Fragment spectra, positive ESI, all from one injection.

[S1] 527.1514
137.0598/0.057 (C8H9O2+)
217.0472/0.178 (C10H10NaO4+)
219.0628/0.054 (C10H12NaO4+)
231.0631/0.123 (C11H12NaO4+)
247.0574/0.066 (C11H12NaO5+)
248.0647/0.126 (C11H13NaO5+•)
302.0754/1.000 (C14H15NaO6+•)
303.0802/0.188
527.1526/0.744 (C25H28NaO11+ (precursor))
Annotation: Likely formula C25H28O11 ([M+Na]+, ion C25H28NaO11+). (p = 0.71). Retention 3.1 min.

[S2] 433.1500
107.0492/0.739 (C7H7O+)
108.0524/0.065
133.0649/0.094 (C9H9O+)
147.0442/0.049 (C9H7O2+)
149.0598/0.058 (C9H9O2+)
161.0597/0.104 (C10H9O2+)
167.0705/0.285 (C9H11O3+)
177.0546/0.117 (C10H9O3+)
181.0496/1.000 (C9H9O4+)
182.0534/0.100
193.0863/0.125 (C11H13O3+)
207.0654/0.107 (C11H11O4+)
209.0803/0.066 (C11H13O4+)
221.0811/0.427 (C12H13O4+)
222.0847/0.046
249.0751/0.140 (C13H13O5+)
403.1388/0.338 (C21H23O8+ loss of CH2O)
404.1427/0.095
Annotation: Likely formula C22H24O9 ([M+H]+, ion C22H25O9+). (p = 0.84). Retention 3.2 min.
Candidates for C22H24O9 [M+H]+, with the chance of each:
- C=C(C(=O)c1cc(OC)c(O)c(OC)c1)C(CO)C(=O)c1cc(OC)c(O)c(OC)c1 0.18
- COc1cc(C2OC(=O)C3C(c4cc(OC)c(O)c(OC)c4)OCC23)cc(OC)c1O (in silico) 0.09
- none of these 0.73

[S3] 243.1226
55.0548/0.239 (C4H7+)
67.0547/0.188 (C5H7+)
81.0699/0.337 (C6H9+)
83.0857/0.368 (C6H11+)
91.0543/0.292 (C7H7+)
93.0699/0.312 (C7H9+)
99.0077/0.402 (C4H3O3+)
105.0701/0.178 (C8H9+)
109.0284/0.216 (C6H5O2+)
119.0858/0.227 (C9H11+)
133.1013/1.000 (C10H13+)
151.1118/0.487 (C10H15O+ loss of C2H4O4)
161.0963/0.792 (C11H13O+ loss of CH6O4)
171.0804/0.203 (C12H11O+ loss of H8O4)
179.1068/0.478 (C11H15O2+ loss of CH2O2 + H2O)
189.0912/0.483 (C12H13O2+ loss of 3 H2O)
207.1021/0.259 (C12H15O3+ loss of 2 H2O)
225.1119/0.506 (C12H17O4+ loss of H2O)
Annotation: Tentatively the lipid FA 12:3;O3 (C12H18O5, [M+H]+). (p = 0.55). Retention 3.2 min.

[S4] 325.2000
83.0492/0.175 (C5H7O+)
88.0758/0.432
95.0856/0.186 (C7H11+)
105.0699/0.165 (C8H9+)
113.0599/0.276 (C6H9O2+)
123.0803/0.170 (C8H11O+)
197.1327/0.185 (C15H17+)
215.1432/0.438 (C15H19O+)
217.1590/0.713 (C15H21O+)
233.1536/0.160 (C15H21O2+ loss of C3H8O3)
245.1534/0.435 (C16H21O2+ loss of C2H8O3)
261.1484/0.387 (C16H21O3+ loss of C2H8O2)
263.1645/0.309 (C16H23O3+ loss of C2H6O2)
273.1483/0.234 (C17H21O3+ loss of CH8O2)
289.1793/0.315 (C18H25O3+ loss of 2 H2O)
291.1594/0.276 (C17H23O4+ loss of CH6O)
307.1536/0.195
325.1985/1.000 (C18H29O5+ (precursor))
Annotation: Likely formula C18H28O5 ([M+H]+, ion C18H29O5+). (p = 0.72). Retention 3.3 min.

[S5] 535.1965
107.0492/0.190 (C7H7O+)
131.0491/0.104 (C9H7O+)
137.0598/1.000 (C8H9O2+)
161.0600/0.155 (C10H9O2+)
175.0755/0.136 (C11H11O2+)
203.0701/0.204 (C12H11O3+)
215.0704/0.104 (C13H11O3+)
265.0854/0.091 (C17H13O3+)
285.1125/0.081 (C17H17O4+)
297.1116/0.145 (C18H17O4+)
299.0612/0.089
305.0807/0.114 (C19H13O4+)
315.1239/0.105 (C18H19O5+)
319.0959/0.136 (C20H15O4+)
333.1122/0.095 (C21H17O4+)
337.1071/0.310 (C20H17O5+)
351.1230/0.159 (C21H19O5+)
363.1229/0.137 (C22H19O5+)
Annotation: Likely formula C30H30O9 ([M+H]+, ion C30H31O9+). (p = 0.82). Retention 3.3 min.
Candidates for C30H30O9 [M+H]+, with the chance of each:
- COc1cc(C2Oc3c(OC)cc(C4Oc5c(OC)cc(C=CC=O)cc5C4CO)cc3C2CO)ccc1O 0.43
- none of these 0.57

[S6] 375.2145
137.0596/0.074 (C8H9O2+)
139.0753/0.021 (C8H11O2+)
151.0392/0.028 (C8H7O3+)
151.0753/0.023 (C9H11O2+)
153.0912/0.021 (C9H13O2+)
167.0703/0.029 (C9H11O3+)
169.0861/0.022 (C9H13O3+)
175.0747/0.023 (C11H11O2+)
179.0695/0.025 (C10H11O3+)
305.1748/0.020 (C18H25O4+ loss of C2H7NaO)
321.1700/0.029
329.1375/0.033
339.1925/0.060
340.1945/0.021
357.1332/0.022
357.2040/0.436 (C20H30NaO4+ loss of H2O)
358.2072/0.123
375.2147/1.000 (C20H32NaO5+ (precursor))
Annotation: Ion formula probably C20H32NaO5+. (p = 0.78). Retention 3.2 min.
Candidates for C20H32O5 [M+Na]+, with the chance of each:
- Prostaglandin E2, CCCCCC(O)C=CC1C(O)CC(=O)C1CC=CCCCC(=O)O 0.06
- CC(C)C1CC2C3(C)CC4(O)OC(C5C(C)C(O)CC53O)C2(O)C14C 0.04
- none of these 0.90

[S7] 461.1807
107.0493/0.154 (C7H7O+)
155.0702/0.186 (C8H11O3+)
167.0704/1.000 (C9H11O3+)
175.0755/0.137 (C11H11O2+)
191.0706/0.181 (C11H11O3+)
195.0653/0.253 (C10H11O4+)
203.0703/0.388 (C12H11O3+)
215.0706/0.307 (C13H11O3+)
279.1007/0.292 (C18H15O3+)
305.0808/0.243
307.0953/0.244
319.0962/0.185
337.1069/0.392
339.1231/0.304 (C20H19O5+)
351.1234/0.308 (C21H19O5+)
357.1329/0.406 (C20H21O6+)
368.1259/0.365 (C21H20O6+•)
369.1326/0.274 (C21H21O6+ loss of C3H8O3)
Annotation: Likely formula C24H28O9 ([M+H]+, ion C24H29O9+). (p = 0.88). Retention 3.2 min.

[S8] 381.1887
81.0700/0.070 (C6H9+)
107.0855/0.083 (C8H11+)
137.0597/0.825 (C8H9O2+)
138.0628/0.096
159.1168/0.066 (C12H15+)
167.0708/0.068 (C9H11O3+)
271.1686/0.072 (C18H23O2+)
299.1638/0.077 (C19H23O3+ loss of CH6O4)
301.1797/0.070 (C19H25O3+ loss of CH4O4)
307.1159/0.138 (C16H19O6+ loss of C4H10O)
317.0538/0.104
317.1738/0.118 (C19H25O4+ loss of CH2O2 + H2O)
329.1748/0.074
335.1850/0.080 (C19H27O5+ loss of CH2O2)
345.1695/0.078 (C20H25O5+ loss of 2 H2O)
347.1850/0.092
363.1808/0.167 (C20H27O6+ loss of H2O)
381.1887/1.000 (C20H29O7+ (precursor))
Annotation: Ion formula probably C20H29O7+. The call may need more than this one scan. (p = 0.55). Retention 3.1 min.

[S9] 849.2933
137.0600/0.100 (C8H9O2+)
167.0702/0.077 (C9H11O3+)
175.0366/1.000 (C8H8NaO3+)
176.0408/0.070
205.0473/0.934 (C9H10NaO4+)
206.0505/0.086
219.0634/0.080 (C10H12NaO4+)
225.0525/0.097 (C12H10NaO3+)
241.0473/0.062 (C12H10NaO4+)
255.0629/0.097 (C13H12NaO4+)
256.0700/0.145 (C13H13NaO4+•)
415.1376/0.074
439.1376/0.108
453.1539/0.068
469.1454/0.158 (C23H26NaO9+)
Annotation: Likely formula C42H50O17 ([M+Na]+, ion C42H50NaO17+). (p = 0.87). Retention 3.2 min.

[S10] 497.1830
137.0598/1.000 (C8H9O2+)
138.0632/0.086
149.0599/0.174 (C9H9O2+)
151.0390/0.100 (C8H7O3+)
161.0596/0.078 (C10H9O2+)
177.0546/0.597 (C10H9O3+)
187.0366/0.091
201.0525/0.109
218.0546/0.114
277.0856/0.100 (C18H13O3+)
283.0966/0.089 (C17H15O4+)
302.0754/0.836
303.0797/0.162
311.0905/0.285 (C18H15O5+)
312.0932/0.082
329.1029/0.095 (C18H17O6+)
433.1646/0.298 (C26H25O6+ loss of CH2O2 + H2O)
434.1690/0.101
Annotation: Likely formula C27H28O9 ([M+H]+, ion C27H29O9+). (p = 0.86). Retention 3.1 min.

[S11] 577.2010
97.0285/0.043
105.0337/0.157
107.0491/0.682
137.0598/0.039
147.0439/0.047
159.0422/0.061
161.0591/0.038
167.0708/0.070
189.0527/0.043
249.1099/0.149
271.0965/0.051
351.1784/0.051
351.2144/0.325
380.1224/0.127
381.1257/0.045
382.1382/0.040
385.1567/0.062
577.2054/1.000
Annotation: Candidate ion formulas, none certain: C30H34NaO10+ (score 0.10, explains 100%). Retention 3.3 min.

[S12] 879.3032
137.0597/0.110 (C8H9O2+)
175.0368/0.043 (C8H8NaO3+)
205.0473/1.000 (C9H10NaO4+)
206.0509/0.096
218.0554/0.109 (C10H11NaO4+•)
232.0708/0.088
415.1380/0.092
429.1518/0.114
469.1484/0.085
Annotation: Ion formula probably C43H52NaO18+. (p = 0.66). Retention 3.3 min.

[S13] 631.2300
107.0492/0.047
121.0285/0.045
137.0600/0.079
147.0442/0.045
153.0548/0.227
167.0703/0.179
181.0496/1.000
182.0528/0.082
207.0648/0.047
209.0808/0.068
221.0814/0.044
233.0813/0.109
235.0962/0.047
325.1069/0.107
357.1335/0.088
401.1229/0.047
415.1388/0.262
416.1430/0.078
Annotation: Candidate ion formulas, none certain: C34H35N2O10+ (score 0.08, explains 100%). Retention 3.2 min.

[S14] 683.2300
137.0598/0.133 (C8H9O2+)
205.0474/1.000 (C9H10NaO4+)
206.0502/0.105
232.0703/0.067
245.0786/0.079 (C12H14NaO4+)
458.1542/0.070
683.2287/0.058 (C33H40NaO14+ (precursor))
Annotation: Likely formula C33H40O14 ([M+Na]+, ion C33H40NaO14+). This scan alone may not settle the call. (p = 0.71). Retention 3.3 min.

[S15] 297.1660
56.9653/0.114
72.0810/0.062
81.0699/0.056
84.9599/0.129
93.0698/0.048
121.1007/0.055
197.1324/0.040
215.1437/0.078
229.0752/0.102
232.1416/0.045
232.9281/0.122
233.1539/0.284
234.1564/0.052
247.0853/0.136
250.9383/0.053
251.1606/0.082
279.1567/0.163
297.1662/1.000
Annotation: Ion formula probably C14H26NaO5+. This scan alone may not settle the call. Retention 3.2 min.

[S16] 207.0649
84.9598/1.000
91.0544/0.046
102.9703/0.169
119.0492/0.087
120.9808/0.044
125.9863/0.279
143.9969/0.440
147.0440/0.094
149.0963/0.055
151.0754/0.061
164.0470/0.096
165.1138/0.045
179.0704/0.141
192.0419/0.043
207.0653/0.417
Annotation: Ion formula probably C11H11O4+. Much of the strong signal is not assigned to this ion. Retention 3.3 min.

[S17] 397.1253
81.0699/0.044 (C6H9+)
95.0490/0.034 (C6H7O+)
95.0854/0.043 (C7H11+)
105.0698/0.038 (C8H9+)
107.0857/0.075 (C8H11+)
109.1015/0.046 (C8H13+)
137.0598/0.154 (C8H9O2+)
159.0421/0.069 (C8H8NaO2+)
167.1071/0.046 (C10H15O2+)
173.0957/0.039 (C12H13O+)
271.1687/0.047
299.1641/0.082
317.1747/0.135
333.1687/0.036
335.1857/0.035
363.1805/0.162
379.1736/0.036
397.1262/1.000 (C20H22NaO7+ (precursor))
Annotation: The ion is C20H22NaO7+. (p = 0.99). Retention 3.2 min.

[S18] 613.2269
111.0443/0.131 (C6H7O2+)
121.0286/0.104 (C7H5O2+)
125.0598/0.104 (C7H9O2+)
153.0548/1.000 (C8H9O3+)
161.0602/0.080 (C10H9O2+)
167.0703/0.125 (C9H11O3+)
181.0497/0.280 (C9H9O4+)
191.0699/0.071 (C11H11O3+)
225.0763/0.069 (C11H13O5+)
247.0967/0.127 (C14H15O4+)
297.1120/0.067 (C18H17O4+)
307.0959/0.074 (C19H15O4+)
325.1069/0.472 (C19H17O5+)
326.1107/0.111
339.1229/0.213 (C20H19O5+)
340.1264/0.073
357.1335/0.353 (C20H21O6+)
358.1363/0.091
Annotation: Likely formula C32H36O12 ([M+H]+, ion C32H37O12+). (p = 0.82). Retention 3.4 min.
Candidates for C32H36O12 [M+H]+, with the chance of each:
- COc1cc(C(=O)C(CO)Oc2c(OC)cc(C3Oc4c(OC)cc(C=CCO)cc4C3CO)cc2OC)cc(OC)c1O (in silico) 0.15
- none of these 0.85

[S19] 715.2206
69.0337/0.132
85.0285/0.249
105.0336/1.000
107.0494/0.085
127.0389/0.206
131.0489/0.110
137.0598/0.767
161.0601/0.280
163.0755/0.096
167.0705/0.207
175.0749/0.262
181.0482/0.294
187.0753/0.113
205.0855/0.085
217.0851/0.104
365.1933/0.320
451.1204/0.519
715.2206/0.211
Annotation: Small ions: 85.0285 C4H5O2+. Candidate ion formulas, none certain: C33H40NaO16+ (score 0.11, explains 94%). Retention 3.2 min.

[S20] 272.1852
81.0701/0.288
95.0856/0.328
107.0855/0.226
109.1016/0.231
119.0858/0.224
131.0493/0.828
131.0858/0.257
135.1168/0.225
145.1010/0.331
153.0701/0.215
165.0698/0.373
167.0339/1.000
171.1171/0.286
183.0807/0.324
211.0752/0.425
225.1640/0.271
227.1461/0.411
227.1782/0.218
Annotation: Small ions: 135.1168 C10H15+, 109.1016 C8H13+, 107.0855 C8H11+, 95.0856 C7H11+, 81.0701 C6H9+. Retention 3.3 min.

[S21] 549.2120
111.0441/0.190 (C6H7O2+)
119.0493/0.211 (C8H7O+)
125.0597/0.146 (C7H9O2+)
151.0755/0.130 (C9H11O2+)
153.0548/1.000 (C8H9O3+)
161.0598/0.113 (C10H9O2+)
167.0704/0.288 (C9H11O3+)
174.0677/0.250 (C11H10O2+•)
209.0810/0.170 (C11H13O4+)
216.0783/0.168 (C13H12O3+•)
229.0862/0.189 (C14H13O3+)
251.1067/0.208 (C17H15O2+)
264.0779/0.135 (C17H12O3+•)
279.1011/0.128 (C18H15O3+)
307.0959/0.542 (C19H15O4+)
308.1013/0.189
339.1230/0.537 (C20H19O5+)
340.1291/0.312 (C20H20O5+•)
Annotation: Ion formula probably C31H33O9+. (p = 0.74). Retention 3.2 min.

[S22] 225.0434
55.0548/0.041 (C4H7+)
57.0704/0.414 (C4H9+)
87.0265/0.079 (C4H7S+)
89.0420/0.128 (C4H9S+)
106.9984/0.053 (C3H7S2+)
112.9184/0.044
137.0090/0.859 (C4H9OS2+ loss of C4H8S)
138.0125/0.045
168.9811/1.000 (C4H9OS3+ loss of C4H8)
169.9833/0.057
225.0433/0.136 (C8H17OS3+ (precursor))
Annotation: Ion formula probably C8H17OS3+. (p = 0.68). Retention 3.4 min.
Candidates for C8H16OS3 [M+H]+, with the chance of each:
- CC1(C)CS(=O)CC(C)(C)SS1 (in silico) 0.08
- Foetisulfide A, CCC(C)SSCC=C[S+](C)[O-] 0.05
- CC1(C)CS(=O)C(C)(C)CSS1 (in silico) 0.04
- CC1(C)CSSCC(C)(C)S1=O (in silico) 0.03
- none of these 0.80

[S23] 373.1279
107.0492/0.292 (C7H7O+)
137.0598/0.140 (C8H9O2+)
147.0442/0.120 (C9H7O2+)
149.0600/0.143 (C9H9O2+)
151.0391/1.000 (C8H7O3+)
153.0546/0.173 (C8H9O3+)
161.0599/0.123 (C10H9O2+)
167.0704/0.337 (C9H11O3+)
175.0758/0.108 (C11H11O2+)
177.0547/0.262 (C10H9O3+)
178.0625/0.961 (C10H10O3+•)
179.0687/0.192
195.0654/0.133 (C10H11O4+)
196.0730/0.641 (C10H12O4+•)
203.0698/0.166 (C12H11O3+)
321.1690/0.148
343.1176/0.322 (C19H19O6+ loss of CH2O)
373.1252/0.167 (C20H21O7+ (precursor))
Annotation: Likely formula C20H20O7 ([M+H]+, ion C20H21O7+). (p = 0.88). Retention 3.2 min.
Candidates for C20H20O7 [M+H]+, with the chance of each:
- COc1cc(C(=O)C(CO)Oc2ccc(C=CC=O)cc2OC)ccc1O (in silico) 0.18
- none of these 0.82

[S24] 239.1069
67.0546/0.085 (C5H7+)
81.0700/0.118 (C6H9+)
83.0857/0.062
91.0542/0.066 (C7H7+)
93.0699/0.057 (C7H9+)
95.0492/0.058 (C6H7O+)
95.0856/0.127
107.0854/0.074 (C8H11+)
109.1014/0.076
115.0543/0.209 (C9H7+)
119.0856/0.070 (C9H11+)
121.1012/0.123
133.1014/0.069
161.0601/0.125 (C10H9O2+ loss of C6H6)
195.1379/0.100
211.1123/0.091 (C15H15O+ loss of CO)
221.1526/0.057
239.1070/1.000 (C16H15O2+ (precursor))
Annotation: Ion formula probably C16H15O2+. (p = 0.78). Retention 3.3 min.

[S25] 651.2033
137.0600/0.047 (C8H9O2+)
205.0473/1.000 (C9H10NaO4+)
206.0512/0.091
230.0547/0.198 (C11H11NaO4+•)
231.0616/0.057 (C11H12NaO4+)
456.1410/0.172
457.1432/0.061
651.2056/0.149 (C32H36NaO13+ (precursor))
Annotation: Likely formula C32H36O13 ([M+Na]+, ion C32H36NaO13+). This scan alone may not settle the call. (p = 0.87). Retention 3.4 min.

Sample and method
Mass spectrometer: Q Exactive
Sample: run type: medium control; material: bedding
Project: ONR RatStudy
